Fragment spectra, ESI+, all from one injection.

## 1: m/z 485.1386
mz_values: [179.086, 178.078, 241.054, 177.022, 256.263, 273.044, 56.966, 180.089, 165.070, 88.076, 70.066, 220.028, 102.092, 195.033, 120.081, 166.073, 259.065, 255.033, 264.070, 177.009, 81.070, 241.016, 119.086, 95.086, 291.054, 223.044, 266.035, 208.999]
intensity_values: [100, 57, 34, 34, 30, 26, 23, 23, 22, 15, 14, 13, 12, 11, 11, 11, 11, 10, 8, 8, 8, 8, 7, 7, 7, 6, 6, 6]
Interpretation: By mass alone: 120.081 C8H10N+, 119.086 C9H11+, 102.092 C5H12NO+, 95.086 C7H11+, 88.076 C4H10NO+, 81.070 C6H9+. No formula scored well. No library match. RT 10.0 min. CE 55.

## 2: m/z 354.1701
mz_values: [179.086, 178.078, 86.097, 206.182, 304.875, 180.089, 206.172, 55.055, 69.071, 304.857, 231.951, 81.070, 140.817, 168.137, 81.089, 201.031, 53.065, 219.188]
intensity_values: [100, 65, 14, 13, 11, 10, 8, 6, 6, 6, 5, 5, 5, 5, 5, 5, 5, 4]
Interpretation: The ion is C21H24NO4+. This scan alone may not settle the call. RT 9.9 min. CE 55.
Assigned peaks: 55.055 C4H7+; 69.071 C5H9+; 81.070 C6H9+; 86.097 C5H12N+; 178.078 C14H10+•; 179.086 C14H11+

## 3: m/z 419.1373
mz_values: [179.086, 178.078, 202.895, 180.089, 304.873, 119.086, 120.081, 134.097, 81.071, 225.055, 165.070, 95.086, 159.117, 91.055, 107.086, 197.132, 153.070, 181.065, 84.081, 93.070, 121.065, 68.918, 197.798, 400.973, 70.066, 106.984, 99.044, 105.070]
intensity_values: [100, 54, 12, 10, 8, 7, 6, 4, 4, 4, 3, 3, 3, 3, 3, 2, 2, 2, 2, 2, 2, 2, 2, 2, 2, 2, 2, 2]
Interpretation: Ion C25H20N2NaO3+, likely [M+Na]+ of C25H20N2O3; structure open. Class: Fluorenes. Another ion of the same compound would help confirm this. RT 9.8 min. CE 55.
Assigned peaks: 81.071 C6H9+; 119.086 C9H11+; 120.081 C8H10N+; 134.097 C9H12N+; 178.078 C14H10+•; 179.086 C14H11+

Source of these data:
Species: Bacteroides thetaiotaomicron
MS platform: Thermo Q-Exactive HF
Material: microbial cells
Strain: ATCC 29148
Method: Fmoc-derivatization-LC-HRMS
Time: 24 h
Treatment: 13C-labelled inulin tracer
Project: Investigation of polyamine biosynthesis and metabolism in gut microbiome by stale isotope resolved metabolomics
